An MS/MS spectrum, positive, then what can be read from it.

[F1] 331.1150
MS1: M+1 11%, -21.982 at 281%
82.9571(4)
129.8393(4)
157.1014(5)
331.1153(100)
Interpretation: Composition C16H20NaO6+; not identified further. This ion alone may not settle the call. Observed at 841 s. Energy setting: 30.

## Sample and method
Mass spectrometer: Thermo Q Exactive Orbitrap
Run type: pooled QC
Sample metadata: material: Feces; chromatography: Reversed phase; Thermo Hypersil GOLD aQ (100 x 2.1mm,1.9um)
Title: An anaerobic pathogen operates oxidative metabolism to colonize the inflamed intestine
